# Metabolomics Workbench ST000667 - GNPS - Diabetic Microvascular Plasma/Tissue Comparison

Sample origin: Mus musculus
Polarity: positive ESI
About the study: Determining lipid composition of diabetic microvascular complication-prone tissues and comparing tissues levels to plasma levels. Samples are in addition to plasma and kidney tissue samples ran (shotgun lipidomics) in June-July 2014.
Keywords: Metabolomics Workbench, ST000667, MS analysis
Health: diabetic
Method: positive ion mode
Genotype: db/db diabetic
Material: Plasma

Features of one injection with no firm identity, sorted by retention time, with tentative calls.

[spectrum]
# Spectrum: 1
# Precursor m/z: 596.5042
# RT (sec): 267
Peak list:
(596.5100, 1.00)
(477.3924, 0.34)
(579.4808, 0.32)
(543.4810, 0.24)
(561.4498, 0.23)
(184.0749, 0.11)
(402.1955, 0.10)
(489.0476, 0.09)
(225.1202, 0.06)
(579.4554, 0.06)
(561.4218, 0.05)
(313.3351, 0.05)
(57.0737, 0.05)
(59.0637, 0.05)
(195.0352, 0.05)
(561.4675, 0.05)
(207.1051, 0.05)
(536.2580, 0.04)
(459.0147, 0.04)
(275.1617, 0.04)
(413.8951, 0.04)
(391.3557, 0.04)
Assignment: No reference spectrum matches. Formula: undetermined. Precursor loses NH3 to 579.4808, H2O + NH3 to 561.4675.

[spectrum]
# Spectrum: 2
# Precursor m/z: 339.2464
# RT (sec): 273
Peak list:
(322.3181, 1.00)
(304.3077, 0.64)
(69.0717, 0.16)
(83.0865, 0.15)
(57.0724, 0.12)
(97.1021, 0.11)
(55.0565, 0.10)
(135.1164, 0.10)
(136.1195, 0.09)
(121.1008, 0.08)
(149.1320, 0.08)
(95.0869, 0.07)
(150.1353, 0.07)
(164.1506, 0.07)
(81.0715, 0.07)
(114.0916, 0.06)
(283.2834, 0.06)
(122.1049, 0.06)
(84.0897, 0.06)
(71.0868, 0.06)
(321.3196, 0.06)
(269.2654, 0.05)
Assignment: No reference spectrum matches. Formula: undetermined. Low-mass fragments fit 149.1320 C11H17+, 135.1164 C10H15+, 121.1008 C9H13+, 114.0916 C6H12NO+, 97.1021 C7H13+, 83.0865 C6H11+.

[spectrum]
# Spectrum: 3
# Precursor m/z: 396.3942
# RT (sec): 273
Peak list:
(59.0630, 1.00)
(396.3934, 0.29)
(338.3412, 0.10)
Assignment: Tentative composition C24H50N3O+. Another ion of the same compound would help confirm this. Much of the strong signal is not assigned to this ion.

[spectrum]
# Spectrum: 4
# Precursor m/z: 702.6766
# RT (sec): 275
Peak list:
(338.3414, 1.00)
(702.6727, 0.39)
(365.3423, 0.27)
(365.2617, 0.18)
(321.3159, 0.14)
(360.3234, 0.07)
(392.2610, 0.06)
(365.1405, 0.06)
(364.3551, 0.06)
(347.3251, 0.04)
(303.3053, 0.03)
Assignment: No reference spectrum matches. Tentative formulas, best first: C46H88NO3+ (score 0.54, explains 54%). If C46H88NO3+: main product ions: 365.3423 C24H45O2+, 338.3414 C22H44NO+, 321.3159 C22H41O+.

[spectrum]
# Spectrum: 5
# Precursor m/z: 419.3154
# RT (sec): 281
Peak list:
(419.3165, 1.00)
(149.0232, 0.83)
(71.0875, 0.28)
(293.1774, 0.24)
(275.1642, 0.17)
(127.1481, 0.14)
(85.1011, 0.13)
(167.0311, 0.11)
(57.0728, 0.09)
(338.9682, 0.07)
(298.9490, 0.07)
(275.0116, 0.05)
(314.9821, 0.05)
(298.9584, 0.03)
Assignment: Likely formula C26H42O4 ([M+H]+, ion C26H43O4+). Likely class: Benzene and substituted derivatives. This scan alone may not settle the call. (p = 0.83).
Peak assignments: m/z 85.1011 C6H13+; m/z 127.1481 C9H19+; m/z 149.0232 C8H5O3+; m/z 275.1642 C17H23O3+; m/z 419.3165 C26H43O4+ (precursor)
Candidates for C26H42O4 [M+H]+, with the chance of each: 0.10 Diisononyl phthalate, CC(C)CCCCCCOC(=O)c1ccccc1C(=O)OCCCCCCC(C)C; 0.10 Bis(3,5,5-trimethylhexyl) phthalate, CC(CCOC(=O)c1ccccc1C(=O)OCCC(C)CC(C)(C)C)CC(C)(C)C; 0.06 Dinonyl phthalate, CCCCCCCCCOC(=O)c1ccccc1C(=O)OCCCCCCCCC; 0.74 none of these

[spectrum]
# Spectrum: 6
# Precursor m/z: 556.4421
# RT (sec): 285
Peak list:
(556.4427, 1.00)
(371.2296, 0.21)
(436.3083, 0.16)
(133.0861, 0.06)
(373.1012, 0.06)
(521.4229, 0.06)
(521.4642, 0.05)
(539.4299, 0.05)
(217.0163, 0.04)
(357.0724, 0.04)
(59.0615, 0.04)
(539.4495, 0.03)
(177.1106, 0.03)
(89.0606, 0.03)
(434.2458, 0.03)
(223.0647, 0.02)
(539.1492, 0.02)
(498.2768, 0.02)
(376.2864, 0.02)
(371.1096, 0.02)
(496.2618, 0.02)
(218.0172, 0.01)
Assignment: Likely formula C28H58O9 ([M+NH4]+, ion C28H62NO9+).

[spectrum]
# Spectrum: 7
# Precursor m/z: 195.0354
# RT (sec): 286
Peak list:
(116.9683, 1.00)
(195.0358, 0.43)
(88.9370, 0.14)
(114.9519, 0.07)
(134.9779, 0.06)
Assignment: Likely inorganic or metal-containing ion. (p = 0.80)

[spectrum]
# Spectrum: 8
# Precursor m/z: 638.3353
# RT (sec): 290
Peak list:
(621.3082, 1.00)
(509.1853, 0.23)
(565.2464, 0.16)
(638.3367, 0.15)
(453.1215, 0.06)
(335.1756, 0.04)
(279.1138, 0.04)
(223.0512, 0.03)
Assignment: Tentative composition C33H54NO7P2+. (p = 0.59).
Peak assignments: m/z 453.1215 C21H27O7P2+; m/z 509.1853 C25H35O7P2+; m/z 565.2464 C29H43O7P2+ (C4H11N lost); m/z 621.3082 C33H51O7P2+ (NH3 lost); m/z 638.3367 C33H54NO7P2+ (precursor)
Candidates for C33H50O7P2 [M+NH4]+, with the chance of each: 0.39 CC(C)(C)c1ccc(OP2OCC3(CO2)COP(=O)(Oc2ccc(C(C)(C)C)cc2C(C)(C)C)OC3)c(C(C)(C)C)c1; 0.61 none of these

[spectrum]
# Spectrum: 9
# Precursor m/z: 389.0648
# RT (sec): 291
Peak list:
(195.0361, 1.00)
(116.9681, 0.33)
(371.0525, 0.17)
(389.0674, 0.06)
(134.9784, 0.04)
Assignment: The ion at 195.0361 would be the monomer if this is a proton-bound dimer. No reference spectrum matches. Formula: undetermined.

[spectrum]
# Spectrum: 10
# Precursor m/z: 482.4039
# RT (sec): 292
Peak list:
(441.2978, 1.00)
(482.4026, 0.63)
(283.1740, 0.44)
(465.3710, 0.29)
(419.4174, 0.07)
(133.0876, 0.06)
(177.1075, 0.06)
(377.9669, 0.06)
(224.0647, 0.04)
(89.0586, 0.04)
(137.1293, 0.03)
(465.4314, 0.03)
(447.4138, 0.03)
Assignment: Tentative composition C25H56NO7+. This spectrum alone may not be enough to confirm it.

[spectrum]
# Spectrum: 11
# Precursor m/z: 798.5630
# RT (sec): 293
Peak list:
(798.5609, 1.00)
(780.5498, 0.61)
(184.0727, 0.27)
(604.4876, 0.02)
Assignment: Likely formula C44H80NO9P ([M+H]+, ion C44H81NO9P+). Likely class: Glycerophospholipids. (p = 0.89).
Peak assignments: m/z 184.0727 C5H15NO4P+; m/z 780.5498 C44H79NO8P+ (H2O lost); m/z 798.5609 C44H81NO9P+ (precursor)

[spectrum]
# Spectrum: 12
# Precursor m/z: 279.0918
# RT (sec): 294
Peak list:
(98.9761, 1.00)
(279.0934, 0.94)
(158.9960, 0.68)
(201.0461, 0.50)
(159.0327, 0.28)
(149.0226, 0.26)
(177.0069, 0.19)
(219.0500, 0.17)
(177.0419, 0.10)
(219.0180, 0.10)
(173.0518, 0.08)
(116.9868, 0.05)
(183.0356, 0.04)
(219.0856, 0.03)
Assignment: Composition C18H16OP+; not identified further. Much of the strong signal is not assigned to this ion.

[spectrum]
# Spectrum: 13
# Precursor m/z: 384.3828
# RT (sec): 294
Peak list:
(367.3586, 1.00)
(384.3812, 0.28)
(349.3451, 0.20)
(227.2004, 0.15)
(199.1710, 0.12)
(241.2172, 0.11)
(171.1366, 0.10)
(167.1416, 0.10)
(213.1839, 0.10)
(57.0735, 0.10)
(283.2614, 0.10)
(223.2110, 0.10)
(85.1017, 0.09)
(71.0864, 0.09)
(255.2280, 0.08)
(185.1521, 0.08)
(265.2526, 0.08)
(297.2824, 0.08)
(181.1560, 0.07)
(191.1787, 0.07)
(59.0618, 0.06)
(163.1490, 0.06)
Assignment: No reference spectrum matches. Tentative formulas, best first: C24H50NO2+ (score 0.90, explains 48%). Top candidate: [M+H]+ of C24H49NO2. If C24H50NO2+: fragments: 367.3586 C24H47O2+, 349.3451 C24H45O+, 241.2172 C15H29O2+, 227.2004 C14H27O2+, 213.1839 C13H25O2+, 191.1787 C14H23+, 163.1490 C12H19+, 85.1017 C6H13+, 71.0864 C5H11+. Precursor loses NH3 to 367.3586, H2O + NH3 to 349.3451.

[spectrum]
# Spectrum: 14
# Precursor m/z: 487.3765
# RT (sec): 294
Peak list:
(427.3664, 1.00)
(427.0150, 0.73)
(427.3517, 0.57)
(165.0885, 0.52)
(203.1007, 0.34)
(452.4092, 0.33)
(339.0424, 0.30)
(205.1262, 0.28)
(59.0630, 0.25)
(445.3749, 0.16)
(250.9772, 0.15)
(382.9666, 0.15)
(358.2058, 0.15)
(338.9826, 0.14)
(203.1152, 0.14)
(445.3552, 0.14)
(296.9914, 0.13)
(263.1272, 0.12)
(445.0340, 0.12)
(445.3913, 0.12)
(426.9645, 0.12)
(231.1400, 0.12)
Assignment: Tentative composition C31H51O4+.

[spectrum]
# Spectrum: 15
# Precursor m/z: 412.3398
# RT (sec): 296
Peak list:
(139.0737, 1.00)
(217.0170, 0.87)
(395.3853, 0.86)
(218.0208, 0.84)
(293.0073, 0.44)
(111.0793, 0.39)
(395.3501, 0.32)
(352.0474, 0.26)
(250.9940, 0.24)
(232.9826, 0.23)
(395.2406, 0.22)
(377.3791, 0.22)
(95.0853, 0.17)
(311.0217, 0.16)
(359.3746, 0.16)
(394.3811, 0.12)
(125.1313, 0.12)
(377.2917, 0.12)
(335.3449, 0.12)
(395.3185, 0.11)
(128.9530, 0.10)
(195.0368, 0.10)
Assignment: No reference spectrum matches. Formula: undetermined. Low-mass fragments fit 95.0853 C7H11+.

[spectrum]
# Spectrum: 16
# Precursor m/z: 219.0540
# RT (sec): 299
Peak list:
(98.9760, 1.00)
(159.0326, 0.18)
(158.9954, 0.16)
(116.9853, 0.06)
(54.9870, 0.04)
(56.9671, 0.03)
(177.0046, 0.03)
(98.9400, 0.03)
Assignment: Likely metal adduct ion. (p = 0.60)

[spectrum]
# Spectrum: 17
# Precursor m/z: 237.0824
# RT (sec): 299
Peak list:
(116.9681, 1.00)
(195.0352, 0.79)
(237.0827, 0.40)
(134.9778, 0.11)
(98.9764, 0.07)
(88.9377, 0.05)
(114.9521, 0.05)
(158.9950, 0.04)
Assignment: Reads as calcium adduct ion (CaC8H21O3S+). (p = 0.93)

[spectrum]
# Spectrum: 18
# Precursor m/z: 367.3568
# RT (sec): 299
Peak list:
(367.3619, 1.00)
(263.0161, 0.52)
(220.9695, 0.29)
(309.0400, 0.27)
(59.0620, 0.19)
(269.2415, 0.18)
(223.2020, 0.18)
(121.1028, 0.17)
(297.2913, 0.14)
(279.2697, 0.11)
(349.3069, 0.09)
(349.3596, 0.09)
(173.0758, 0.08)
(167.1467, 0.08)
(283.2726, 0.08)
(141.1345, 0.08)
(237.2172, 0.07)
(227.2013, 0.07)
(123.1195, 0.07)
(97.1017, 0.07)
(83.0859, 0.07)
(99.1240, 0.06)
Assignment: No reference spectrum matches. Formula: undetermined. Low-mass fragments fit 97.1017 C7H13+, 83.0859 C6H11+.

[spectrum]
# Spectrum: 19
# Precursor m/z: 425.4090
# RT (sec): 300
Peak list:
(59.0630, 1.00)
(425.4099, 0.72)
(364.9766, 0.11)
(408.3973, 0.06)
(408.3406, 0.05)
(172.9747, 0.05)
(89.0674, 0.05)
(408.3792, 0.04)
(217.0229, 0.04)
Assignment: Tentative composition C26H53N2O2+. Another ion of the same compound would help confirm this. Much of the strong signal is not assigned to this ion.

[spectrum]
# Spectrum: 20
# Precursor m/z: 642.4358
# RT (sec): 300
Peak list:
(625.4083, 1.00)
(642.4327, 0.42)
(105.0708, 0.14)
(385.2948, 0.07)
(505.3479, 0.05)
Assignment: Tentative composition C38H60NO7+. (p = 0.51).
Peak assignments: m/z 105.0708 C8H9+; m/z 385.2948 C22H41O5+; m/z 625.4083 C38H57O7+ (NH3 lost); m/z 642.4327 C38H60NO7+ (precursor)
Candidates for C38H56O7 [M+NH4]+, with the chance of each: 0.10 CCCCCCCCCCCCCCCC(=O)OCC(O)C1OC(c2ccc(C)cc2)OC2COC(c3ccc(C)cc3)OC21 (in silico); 0.90 none of these

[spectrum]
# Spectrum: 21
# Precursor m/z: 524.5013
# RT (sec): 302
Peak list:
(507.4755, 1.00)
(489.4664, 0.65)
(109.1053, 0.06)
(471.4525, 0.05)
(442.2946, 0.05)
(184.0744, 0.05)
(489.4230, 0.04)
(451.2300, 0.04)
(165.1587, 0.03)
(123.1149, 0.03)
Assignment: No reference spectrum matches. Tentative formulas, best first: C33H66NO3+ (score 0.92, explains 46%). If C33H66NO3+: assigned ions: 507.4755 C33H63O3+, 489.4664 C33H61O2+. Precursor loses NH3 to 507.4755, H2O + NH3 to 489.4664.

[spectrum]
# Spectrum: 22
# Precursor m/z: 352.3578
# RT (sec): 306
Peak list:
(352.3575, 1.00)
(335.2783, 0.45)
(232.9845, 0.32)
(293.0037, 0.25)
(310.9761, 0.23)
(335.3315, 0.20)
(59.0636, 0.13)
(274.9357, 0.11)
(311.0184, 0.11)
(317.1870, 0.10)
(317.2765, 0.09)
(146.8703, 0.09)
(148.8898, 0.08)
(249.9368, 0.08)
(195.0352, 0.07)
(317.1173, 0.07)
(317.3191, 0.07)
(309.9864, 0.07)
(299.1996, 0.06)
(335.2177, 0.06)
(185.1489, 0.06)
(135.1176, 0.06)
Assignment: Tentative composition C23H46NO+. This scan alone may not settle the call.
